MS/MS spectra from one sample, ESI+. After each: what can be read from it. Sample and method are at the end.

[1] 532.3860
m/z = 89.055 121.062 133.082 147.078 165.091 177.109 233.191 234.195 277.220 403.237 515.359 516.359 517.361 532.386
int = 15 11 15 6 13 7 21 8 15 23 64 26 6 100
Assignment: Likely CC(C)(C)CC(C)(C)c1ccc(OCCOCCOCCOCCOCCOCCOCCO)cc1 (C28H50O8, [M+NH4]+). Confidence 0.75. Elutes at 9.8 min.
Assigned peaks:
147.078 C10H11O+
165.091 C10H13O2+
233.191 C16H25O+ from *CCOc1ccc(C(C)(C)CC(C)(C)C)cc1
515.359 C28H51O8+ loss of NH3
532.386 precursor
Candidates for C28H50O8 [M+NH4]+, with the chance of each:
CC(C)(C)CC(C)(C)c1ccc(OCCOCCOCCOCCOCCOCCOCCO)cc1: 75%
CCCCCC(C)(C)c1ccc(OCCOCCOCCOCCOCCOCCOCCO)cc1: 4%
other: 21%

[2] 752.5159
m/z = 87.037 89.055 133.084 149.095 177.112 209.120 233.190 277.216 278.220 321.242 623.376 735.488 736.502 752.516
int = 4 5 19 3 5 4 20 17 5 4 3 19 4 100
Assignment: Ion formula probably C38H74NO13+. Confidence 0.89. Elutes at 9.8 min.
Assigned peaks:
133.084 C6H13O3+
149.095 C10H13O+
177.112 C8H17O4+
233.190 C16H25O+
277.216 C18H29O2+
321.242 C20H33O3+
735.488 C38H71O13+ loss of NH3
752.516 precursor

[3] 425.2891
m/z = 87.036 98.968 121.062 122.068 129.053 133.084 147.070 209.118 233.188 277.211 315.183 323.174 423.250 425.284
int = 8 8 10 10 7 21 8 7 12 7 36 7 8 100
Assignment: Ion formula probably C22H42NaO6+. This ion alone may not settle the call. Elutes at 9.8 min.

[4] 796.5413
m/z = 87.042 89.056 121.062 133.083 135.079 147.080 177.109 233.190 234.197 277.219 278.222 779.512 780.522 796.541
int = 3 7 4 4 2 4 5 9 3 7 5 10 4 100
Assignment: Ion formula probably C40H78NO14+. A better scan would help confirm this. Elutes at 9.9 min.

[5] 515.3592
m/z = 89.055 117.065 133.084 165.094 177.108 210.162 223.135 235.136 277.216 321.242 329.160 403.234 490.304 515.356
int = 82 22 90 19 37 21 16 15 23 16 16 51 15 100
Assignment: Ion formula probably C28H51O8+. Some main peaks are unassigned, so the spectrum may be mixed. Elutes at 9.9 min.

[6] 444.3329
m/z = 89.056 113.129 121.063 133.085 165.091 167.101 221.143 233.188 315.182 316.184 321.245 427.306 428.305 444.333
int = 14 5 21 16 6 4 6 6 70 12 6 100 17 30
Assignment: Likely CC(C)(C)CC(C)(C)c1ccc(OCCOCCOCCOCCOCCO)cc1 (C24H42O6, [M+NH4]+). Confidence 0.72. Elutes at 9.9 min.
Assigned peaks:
121.063 C8H9O+
165.091 C10H13O2+
233.188 C16H25O+ from *CCOc1ccc(C(C)(C)CC(C)(C)C)cc1
315.182 C16H27O6+ from *c1ccc(OCCOCCOCCOCCOCCO)cc1
427.306 C24H43O6+ loss of NH3
444.333 precursor
Candidates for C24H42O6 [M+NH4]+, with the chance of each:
CC(C)(C)CC(C)(C)c1ccc(OCCOCCOCCOCCOCCO)cc1: 72%
CCCCCC(C)(C)c1ccc(OCCOCCOCCOCCOCCO)cc1: 5%
other: 23%

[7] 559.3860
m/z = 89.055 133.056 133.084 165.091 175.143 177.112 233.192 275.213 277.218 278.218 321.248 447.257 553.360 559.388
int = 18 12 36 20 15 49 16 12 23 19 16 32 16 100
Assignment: Ion formula probably C30H55O9+. A better scan would help confirm this. Elutes at 9.9 min.

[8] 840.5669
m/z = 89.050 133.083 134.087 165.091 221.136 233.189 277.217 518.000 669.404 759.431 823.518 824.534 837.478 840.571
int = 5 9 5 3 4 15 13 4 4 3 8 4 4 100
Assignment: Ion formula probably C42H82NO15+. The call may need more than this one scan. Elutes at 9.9 min.

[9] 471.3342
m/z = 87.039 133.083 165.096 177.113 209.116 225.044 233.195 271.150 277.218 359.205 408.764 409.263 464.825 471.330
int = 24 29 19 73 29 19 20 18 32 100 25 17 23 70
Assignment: Ion formula probably C26H47O7+. A better scan would help confirm this. Elutes at 10.1 min.

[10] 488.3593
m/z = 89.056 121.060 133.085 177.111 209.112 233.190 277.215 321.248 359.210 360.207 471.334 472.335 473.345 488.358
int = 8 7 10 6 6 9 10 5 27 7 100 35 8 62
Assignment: Likely CC(C)(C)CC(C)(C)c1ccc(OCCOCCOCCOCCOCCOCCO)cc1 (C26H46O7, [M+NH4]+). Confidence 0.75. Elutes at 10.1 min.
Assigned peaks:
233.190 C16H25O+ from *CCOc1ccc(C(C)(C)CC(C)(C)C)cc1
471.334 C26H47O7+ loss of NH3
488.358 precursor
Candidates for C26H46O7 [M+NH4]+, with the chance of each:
CC(C)(C)CC(C)(C)c1ccc(OCCOCCOCCOCCOCCOCCO)cc1: 75%
other: 25%

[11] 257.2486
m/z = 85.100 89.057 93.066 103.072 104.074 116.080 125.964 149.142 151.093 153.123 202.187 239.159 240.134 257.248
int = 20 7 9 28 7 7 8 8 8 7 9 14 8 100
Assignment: The ion is C16H33O2+. A better scan would help confirm this. Elutes at 10.1 min.

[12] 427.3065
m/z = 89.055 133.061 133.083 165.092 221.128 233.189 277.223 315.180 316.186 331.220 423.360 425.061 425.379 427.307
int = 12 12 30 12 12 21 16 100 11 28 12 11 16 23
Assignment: The ion is C24H43O6+. A better scan would help confirm this. Elutes at 10.1 min.

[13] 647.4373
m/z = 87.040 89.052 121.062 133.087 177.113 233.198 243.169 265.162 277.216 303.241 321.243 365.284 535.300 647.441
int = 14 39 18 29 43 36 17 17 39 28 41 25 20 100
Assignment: Ion formula probably C34H63O11+. A better scan would help confirm this. Some main peaks are unassigned, so the spectrum may be mixed. Elutes at 10.1 min.

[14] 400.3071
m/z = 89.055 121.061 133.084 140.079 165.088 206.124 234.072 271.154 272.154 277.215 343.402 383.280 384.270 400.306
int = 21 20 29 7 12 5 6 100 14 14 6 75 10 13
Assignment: Likely formula C22H38O5 ([M+NH4]+, ion C22H42NO5+). A better scan would help confirm this. Confidence 0.87. Elutes at 10.1 min.
Assigned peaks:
271.154 C14H23O5+
383.280 C22H39O5+ loss of NH3
384.270 C21H38NO5+ loss of CH4
400.306 precursor
Candidates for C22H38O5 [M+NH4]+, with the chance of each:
Triton X-45(n=4), CC(C)(C)CC(C)(C)c1ccc(OCCOCCOCCOCCO)cc1: 45%
other: 55%

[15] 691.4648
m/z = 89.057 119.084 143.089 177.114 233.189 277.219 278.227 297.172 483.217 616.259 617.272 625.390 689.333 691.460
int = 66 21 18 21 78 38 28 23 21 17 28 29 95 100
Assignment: Ion formula probably C36H67O12+. A better scan would help confirm this. Some main peaks are unassigned, so the spectrum may be mixed. Elutes at 10.2 min.

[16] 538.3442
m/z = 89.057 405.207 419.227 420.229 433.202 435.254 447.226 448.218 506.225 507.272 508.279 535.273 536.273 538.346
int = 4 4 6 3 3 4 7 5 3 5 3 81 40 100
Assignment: Reads as siloxane background ion. A better scan would help confirm this. Confidence 0.93. Elutes at 10.2 min.

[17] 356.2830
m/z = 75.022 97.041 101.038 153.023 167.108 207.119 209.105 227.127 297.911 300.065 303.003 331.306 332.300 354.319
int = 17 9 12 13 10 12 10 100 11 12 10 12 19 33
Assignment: Ion formula probably C20H38NO4+. A better scan would help confirm this. Elutes at 10.3 min.

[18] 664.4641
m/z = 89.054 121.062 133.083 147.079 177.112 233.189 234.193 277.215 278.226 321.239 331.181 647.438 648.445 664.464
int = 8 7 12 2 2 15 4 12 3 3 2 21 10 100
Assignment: [M+NH4]+ of C34H62O11; best candidate, uncertain: Oxtoxynol-10, CC(C)(C)CC(C)(C)c1ccc(OCCOCCOCCOCCOCCOCCOCCOCCOCCOCCO)cc1. Confidence 0.58. Elutes at 10.3 min.
Assigned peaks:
147.079 C10H11O+
177.112 C8H17O4+
233.189 C16H25O+
277.215 C18H29O2+
321.239 C20H33O3+
647.438 C34H63O11+ loss of NH3
664.464 precursor
Candidates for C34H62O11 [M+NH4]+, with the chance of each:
Oxtoxynol-10, CC(C)(C)CC(C)(C)c1ccc(OCCOCCOCCOCCOCCOCCOCCOCCOCCOCCO)cc1: 58%
CCCCCCCCc1ccc(OCCOCCOCCOCCOCCOCCOCCOCCOCCOCCO)cc1: 10%
CCCCCC(C)(C)c1ccc(OCCOCCOCCOCCOCCOCCOCCOCCOCCOCCO)cc1: 4%
other: 28%

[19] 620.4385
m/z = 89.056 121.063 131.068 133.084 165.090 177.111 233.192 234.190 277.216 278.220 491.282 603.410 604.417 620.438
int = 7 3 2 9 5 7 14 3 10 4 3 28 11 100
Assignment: [M+NH4]+ of C32H58O10; best candidate, uncertain: Igepal CA, CC(C)(C)CC(C)(C)c1ccc(OCCOCCOCCOCCOCCOCCOCCOCCOCCO)cc1. Class: Benzene and substituted derivatives. Confidence 0.58. Elutes at 10.3 min.
Assigned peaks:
121.063 C8H9O+
133.084 C6H13O3+
165.090 C10H13O2+
177.111 C8H17O4+
277.216 C18H29O2+
491.282 C24H43O10+
603.410 C32H59O10+ loss of NH3
620.438 precursor
Candidates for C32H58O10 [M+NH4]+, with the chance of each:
Igepal CA, CC(C)(C)CC(C)(C)c1ccc(OCCOCCOCCOCCOCCOCCOCCOCCOCCO)cc1: 58%
CCCCCCCCc1ccc(OCCOCCOCCOCCOCCOCCOCCOCCOCCO)cc1: 13%
other: 29%

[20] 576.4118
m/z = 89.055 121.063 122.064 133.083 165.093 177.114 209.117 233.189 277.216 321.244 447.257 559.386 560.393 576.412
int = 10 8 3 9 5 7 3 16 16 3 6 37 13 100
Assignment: Likely Anapoe-X-114, CC(C)(C)CC(C)(C)c1ccc(OCCOCCOCCOCCOCCOCCOCCOCCO)cc1 (C30H54O9, [M+NH4]+). Confidence 0.73. Elutes at 10.3 min.
Assigned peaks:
121.063 C8H9O+
209.117 C12H17O3+
233.189 C16H25O+ from *CCOc1ccc(C(C)(C)CC(C)(C)C)cc1
277.216 C18H29O2+ from *CCOCCOc1ccc(C(C)(C)CC(C)(C)C)cc1
447.257 C22H39O9+ from *c1ccc(OCCOCCOCCOCCOCCOCCOCCOCCO)cc1
559.386 C30H55O9+ loss of NH3
576.412 precursor
Candidates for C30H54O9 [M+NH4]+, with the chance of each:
Anapoe-X-114, CC(C)(C)CC(C)(C)c1ccc(OCCOCCOCCOCCOCCOCCOCCOCCO)cc1: 73%
CCCCCCCCc1ccc(OCCOCCOCCOCCOCCOCCOCCOCCO)cc1: 4%
other: 23%

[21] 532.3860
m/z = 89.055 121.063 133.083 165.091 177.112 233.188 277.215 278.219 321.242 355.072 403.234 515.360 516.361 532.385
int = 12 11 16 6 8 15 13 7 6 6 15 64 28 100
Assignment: Likely CC(C)(C)CC(C)(C)c1ccc(OCCOCCOCCOCCOCCOCCOCCO)cc1 (C28H50O8, [M+NH4]+). Confidence 0.75. Elutes at 10.3 min.
Assigned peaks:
121.063 C8H9O+
165.091 C10H13O2+
233.188 C16H25O+ from *CCOc1ccc(C(C)(C)CC(C)(C)C)cc1
277.215 C18H29O2+ from *CCOCCOc1ccc(C(C)(C)CC(C)(C)C)cc1
403.234 C20H35O8+ from *c1ccc(OCCOCCOCCOCCOCCOCCOCCO)cc1
515.360 C28H51O8+ loss of NH3
532.385 precursor
Candidates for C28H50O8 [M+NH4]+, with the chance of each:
CC(C)(C)CC(C)(C)c1ccc(OCCOCCOCCOCCOCCOCCOCCO)cc1: 75%
CCCCCC(C)(C)c1ccc(OCCOCCOCCOCCOCCOCCOCCO)cc1: 4%
other: 21%

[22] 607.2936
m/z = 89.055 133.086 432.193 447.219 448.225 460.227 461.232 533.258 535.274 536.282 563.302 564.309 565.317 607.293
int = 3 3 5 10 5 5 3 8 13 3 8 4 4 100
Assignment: Likely formula C36H38N4O5 ([M+H]+, ion C36H39N4O5+). A better scan would help confirm this. Confidence 0.76. Elutes at 10.3 min.
Assigned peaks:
447.219 C29H27N4O+
460.227 C32H30NO2+
461.232 C30H29N4O+
533.258 C33H33N4O3+ loss of C3H6O2
535.274 C33H35N4O3+ loss of C3H4O2
536.282 C35H38NO4+ loss of CHN3O
563.302 C35H39N4O3+ loss of CO2
607.293 precursor

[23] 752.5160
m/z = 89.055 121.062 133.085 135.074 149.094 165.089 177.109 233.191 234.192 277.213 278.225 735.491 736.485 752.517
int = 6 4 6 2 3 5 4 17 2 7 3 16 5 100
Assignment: Ion formula probably C38H74NO13+. Confidence 0.89. Elutes at 10.4 min.
Assigned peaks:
133.085 C6H13O3+
149.094 C10H13O+
165.089 C10H13O2+
233.191 C16H25O+
277.213 C18H29O2+
735.491 C38H71O13+ loss of NH3
736.485 C37H70NO13+ loss of CH4
752.517 precursor

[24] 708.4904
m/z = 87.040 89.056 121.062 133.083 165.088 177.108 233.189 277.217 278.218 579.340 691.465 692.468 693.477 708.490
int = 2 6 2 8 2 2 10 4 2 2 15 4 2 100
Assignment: [M+NH4]+ of C36H66O12; best candidate, uncertain: Octoxynol-11, CC(C)(C)CC(C)(C)c1ccc(OCCOCCOCCOCCOCCOCCOCCOCCOCCOCCOCCO)cc1. Confidence 0.51. Elutes at 10.4 min.
Assigned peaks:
233.189 C16H25O+
277.217 C18H29O2+
579.340 C28H51O12+
691.465 C36H67O12+ loss of NH3
708.490 precursor
Candidates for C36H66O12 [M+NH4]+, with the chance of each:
Octoxynol-11, CC(C)(C)CC(C)(C)c1ccc(OCCOCCOCCOCCOCCOCCOCCOCCOCCOCCOCCO)cc1: 51%
CCCCCCCCc1ccc(OCCOCCOCCOCCOCCOCCOCCOCCOCCOCCOCCO)cc1: 11%
other: 38%

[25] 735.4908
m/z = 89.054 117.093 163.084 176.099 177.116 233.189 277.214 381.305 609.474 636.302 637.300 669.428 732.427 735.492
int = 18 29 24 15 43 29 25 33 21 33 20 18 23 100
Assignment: Ion formula probably C38H71O13+. This ion alone may not settle the call. Some main peaks are unassigned, so the spectrum may be mixed. Elutes at 10.4 min.

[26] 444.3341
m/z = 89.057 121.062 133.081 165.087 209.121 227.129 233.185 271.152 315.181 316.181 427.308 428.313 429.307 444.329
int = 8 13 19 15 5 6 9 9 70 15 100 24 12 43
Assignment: The ion is C24H46NO6+. A better scan would help confirm this. Elutes at 10.4 min.

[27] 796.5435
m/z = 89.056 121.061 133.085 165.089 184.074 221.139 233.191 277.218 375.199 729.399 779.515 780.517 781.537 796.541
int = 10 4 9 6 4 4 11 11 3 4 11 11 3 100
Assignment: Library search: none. No confident formula. Losses from the precursor: NH3 to 779.515. Elutes at 10.5 min.

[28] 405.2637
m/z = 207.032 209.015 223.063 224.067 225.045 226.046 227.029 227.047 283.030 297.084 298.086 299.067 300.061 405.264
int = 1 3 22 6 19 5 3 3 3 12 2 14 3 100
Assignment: Ion formula probably C22H38NaO5+. This ion alone may not settle the call. Elutes at 10.5 min.

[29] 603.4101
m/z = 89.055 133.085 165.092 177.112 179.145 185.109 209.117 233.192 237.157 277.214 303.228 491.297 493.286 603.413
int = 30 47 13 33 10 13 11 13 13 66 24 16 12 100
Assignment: Ion formula probably C32H59O10+. Elutes at 10.5 min.

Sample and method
Species: Citrus sinensis
MS platform: maXis 4G
Extract: ethanol (100%)
Material: leaf
Dataset: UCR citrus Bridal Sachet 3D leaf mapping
